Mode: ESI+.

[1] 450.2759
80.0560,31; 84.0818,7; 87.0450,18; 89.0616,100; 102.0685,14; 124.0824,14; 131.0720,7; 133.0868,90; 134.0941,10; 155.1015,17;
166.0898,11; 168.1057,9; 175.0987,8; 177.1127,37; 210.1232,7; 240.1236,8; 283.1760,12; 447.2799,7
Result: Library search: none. No formula scored well. Low-mass fragments fit 131.0720 C6H11O3+, 87.0450 C4H7O2+, 84.0818 C5H10N+. Eluted at 2.8 min.

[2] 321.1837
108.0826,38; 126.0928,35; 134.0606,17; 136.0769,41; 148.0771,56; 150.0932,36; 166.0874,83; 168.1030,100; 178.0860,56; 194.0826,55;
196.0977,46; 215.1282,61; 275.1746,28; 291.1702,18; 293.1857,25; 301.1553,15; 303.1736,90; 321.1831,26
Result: Likely formula C17H24N2O4 ([M+H]+, ion C17H25N2O4+). (p = 0.72). Eluted at 2.8 min.
Peak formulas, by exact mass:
  321.1831: C17H25N2O4+ precursor
  303.1736: C17H23N2O3+ (H2O lost)
  215.1282: C11H19O4+
  196.0977: C10H14NO3+
  194.0826: C10H12NO3+
  168.1030: C9H14NO2+
  166.0874: C9H12NO2+
  150.0932: C9H12NO+
  148.0771: C9H10NO+
  136.0769: C8H10NO+
  134.0606: C8H8NO+
  126.0928: C7H12NO+

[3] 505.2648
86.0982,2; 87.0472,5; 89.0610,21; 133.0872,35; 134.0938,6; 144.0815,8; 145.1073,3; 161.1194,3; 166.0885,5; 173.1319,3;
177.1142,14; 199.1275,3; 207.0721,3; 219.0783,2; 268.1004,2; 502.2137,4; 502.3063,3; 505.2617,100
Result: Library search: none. No formula scored well. Low-mass fragments fit 144.0815 C10H10N+, 133.0872 C6H13O3+, 89.0610 C4H9O2+. Eluted at 2.8 min.

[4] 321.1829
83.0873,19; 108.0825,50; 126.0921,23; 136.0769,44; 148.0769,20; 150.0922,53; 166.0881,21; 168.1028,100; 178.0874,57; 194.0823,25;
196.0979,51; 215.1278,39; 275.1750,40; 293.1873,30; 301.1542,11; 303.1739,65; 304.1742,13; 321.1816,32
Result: Likely formula C17H24N2O4 ([M+H]+, ion C17H25N2O4+). (p = 0.89). Eluted at 2.8 min.
Peak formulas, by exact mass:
  321.1816: C17H25N2O4+ precursor
  303.1739: C17H23N2O3+ (H2O lost)
  293.1873: C16H25N2O3+ (CO lost)
  196.0979: C10H14NO3+
  194.0823: C10H12NO3+
  178.0874: C10H12NO2+
  168.1028: C9H14NO2+
  166.0881: C9H12NO2+
  150.0922: C9H12NO+
  148.0769: C9H10NO+
  136.0769: C8H10NO+
  126.0921: C7H12NO+

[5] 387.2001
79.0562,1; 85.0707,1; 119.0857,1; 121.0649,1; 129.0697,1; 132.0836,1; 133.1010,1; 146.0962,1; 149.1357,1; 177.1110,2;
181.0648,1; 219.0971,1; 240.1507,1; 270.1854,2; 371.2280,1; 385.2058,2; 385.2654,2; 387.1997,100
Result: Composition C17H32NaO8+; not identified further. Another ion of the same compound would help confirm this. Eluted at 2.8 min.

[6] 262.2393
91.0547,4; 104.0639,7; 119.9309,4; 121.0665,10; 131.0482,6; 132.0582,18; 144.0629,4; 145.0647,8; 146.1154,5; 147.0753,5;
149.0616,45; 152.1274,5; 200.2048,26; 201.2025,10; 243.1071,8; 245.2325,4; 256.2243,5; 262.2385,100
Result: Composition C14H32NO3+; not identified further. This scan alone may not settle the call. Eluted at 2.9 min.

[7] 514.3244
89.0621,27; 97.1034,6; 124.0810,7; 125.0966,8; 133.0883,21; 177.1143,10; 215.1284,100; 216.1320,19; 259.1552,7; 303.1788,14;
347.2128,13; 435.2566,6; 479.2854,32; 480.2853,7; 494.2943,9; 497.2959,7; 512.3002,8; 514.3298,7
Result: Composition C23H48NO11+; not identified further. This scan alone may not settle the call. Eluted at 2.9 min.

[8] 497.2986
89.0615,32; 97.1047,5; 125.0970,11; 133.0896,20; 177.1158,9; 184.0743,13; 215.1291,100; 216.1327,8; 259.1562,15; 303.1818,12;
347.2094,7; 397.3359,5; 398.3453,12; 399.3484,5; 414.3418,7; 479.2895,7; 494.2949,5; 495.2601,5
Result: Likely formula C23H44O11 ([M+H]+, ion C23H45O11+). This scan alone may not settle the call. (p = 0.80). Eluted at 2.9 min.
Possible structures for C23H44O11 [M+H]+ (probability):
  O=C(CCCCCCCC(=O)OCCOCCOCCOCCO)OCCOCCOCCO (in silico) (0.06)
  O=C(O)CCCCCCCC(=O)OCCOCCOCCOCCOCCOCCOCCO (in silico) (0.04)
  something else (0.90)
Peak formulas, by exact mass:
  479.2895: C23H43O10+ (H2O lost)
  347.2094: C17H31O7+
  303.1818: C15H27O6+
  259.1562: C13H23O5+
  215.1291: C11H19O4+
  184.0743: C9H12O4+•
  125.0970: C8H13O+

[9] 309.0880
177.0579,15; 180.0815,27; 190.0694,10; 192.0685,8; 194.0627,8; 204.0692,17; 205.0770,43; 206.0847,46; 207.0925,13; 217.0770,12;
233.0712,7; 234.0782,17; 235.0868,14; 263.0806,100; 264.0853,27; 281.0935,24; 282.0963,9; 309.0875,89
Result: Likely formula C17H12N2O4 ([M+H]+, ion C17H13N2O4+). (p = 0.95). Eluted at 3.0 min.
Possible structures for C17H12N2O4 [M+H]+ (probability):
  Flazin, O=C(O)c1cc2c([nH]c3ccccc32)c(-c2ccc(CO)o2)n1 (0.52)
  O=C1c2ncccc2-c2[nH]c(=O)c3cc(CO)c(CO)cc3c21 (0.03)
  something else (0.45)
Peak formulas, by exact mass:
  309.0875: C17H13N2O4+ precursor
  281.0935: C16H13N2O3+ (CO lost)
  233.0712: C15H9N2O+ (C2H4O3 lost)
  217.0770: C15H9N2+ (C2H4O4 lost)
  207.0925: C14H11N2+
  206.0847: C14H10N2+•
  205.0770: C14H9N2+
  204.0692: C14H8N2+•
  180.0815: C13H10N+
  177.0579: C13H7N+•

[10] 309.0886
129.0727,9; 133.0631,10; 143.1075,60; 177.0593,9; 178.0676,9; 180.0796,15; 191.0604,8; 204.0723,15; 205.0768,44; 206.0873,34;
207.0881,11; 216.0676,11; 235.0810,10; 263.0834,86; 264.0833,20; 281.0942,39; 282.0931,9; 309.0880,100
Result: Likely formula C17H12N2O4 ([M+H]+, ion C17H13N2O4+). Eluted at 3.0 min.

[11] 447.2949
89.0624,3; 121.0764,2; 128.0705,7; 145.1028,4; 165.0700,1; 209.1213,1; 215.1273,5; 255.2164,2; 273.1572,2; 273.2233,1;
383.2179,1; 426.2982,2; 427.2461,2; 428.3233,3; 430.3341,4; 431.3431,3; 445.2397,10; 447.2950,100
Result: Ion formula probably C21H44NaO8+. Another ion of the same compound would help confirm this. Eluted at 3.0 min.

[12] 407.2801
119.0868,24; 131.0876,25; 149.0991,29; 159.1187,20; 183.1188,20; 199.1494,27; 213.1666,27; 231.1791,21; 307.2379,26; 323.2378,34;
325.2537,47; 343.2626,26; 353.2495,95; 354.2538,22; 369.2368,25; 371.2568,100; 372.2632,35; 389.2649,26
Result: Composition C24H39O5+; not identified further. Eluted at 3.0 min.

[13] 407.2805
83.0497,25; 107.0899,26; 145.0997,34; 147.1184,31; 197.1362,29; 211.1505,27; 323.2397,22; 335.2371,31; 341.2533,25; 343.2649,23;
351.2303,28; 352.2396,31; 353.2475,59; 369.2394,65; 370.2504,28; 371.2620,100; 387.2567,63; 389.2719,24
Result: Composition C24H39O5+; not identified further. Eluted at 3.0 min.

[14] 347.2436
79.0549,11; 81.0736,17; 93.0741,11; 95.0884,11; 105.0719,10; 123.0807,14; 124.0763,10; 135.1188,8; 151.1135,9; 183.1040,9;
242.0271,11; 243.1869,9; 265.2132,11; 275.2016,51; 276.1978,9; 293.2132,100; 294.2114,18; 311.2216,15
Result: Likely formula C18H34O6 ([M+H]+, ion C18H35O6+). (p = 0.79). Eluted at 3.1 min.
Possible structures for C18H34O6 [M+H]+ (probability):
  Phloionic acid, O=C(O)CCCCCCCC(O)C(O)CCCCCCCC(=O)O (0.39)
  CCCCCC(O)C(O)C1OC1C(O)CCCCCCCC(=O)O (0.05)
  13-(2,3-dihydroxycyclopentyl)-6,7-dihydroxytridecanoic acid, O=C(O)CCCCC(O)C(O)CCCCCCC1CCC(O)C1O (0.05)
  something else (0.51)
Peak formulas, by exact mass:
  293.2132: C18H29O3+ (3 H2O lost)
  275.2016: C18H27O2+ (H8O4 lost)
  151.1135: C10H15O+
  123.0807: C8H11O+
  79.0549: C6H7+

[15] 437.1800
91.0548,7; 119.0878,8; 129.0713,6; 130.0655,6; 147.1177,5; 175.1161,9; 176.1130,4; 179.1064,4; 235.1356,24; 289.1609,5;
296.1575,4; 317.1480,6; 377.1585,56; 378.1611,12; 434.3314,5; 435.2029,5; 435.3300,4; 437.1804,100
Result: Ion formula probably C20H30NaO9+. (p = 0.69). Eluted at 3.1 min.
Peak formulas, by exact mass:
  437.1804: C20H30NaO9+ precursor
  377.1585: C18H26NaO7+ (C2H4O2 lost)
  235.1356: C14H19O3+
  179.1064: C9H16NaO2+
  147.1177: C11H15+
  129.0713: C10H9+
  91.0548: C7H7+

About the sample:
Species: Homo sapiens
Mass spectrometer: maXis
Study design: Fecal swab extracts from American Gut participants were profiled by untargeted LC-MS/MS. The design compares people who eat more than 30 types of plants per week with those who eat fewer than 10.
Extract: 90% ethanol-water
Material: feces (swab extract)
Study: AMG Veg 500 09222016
Keywords: fecal, American Gut, plant eaters
Repository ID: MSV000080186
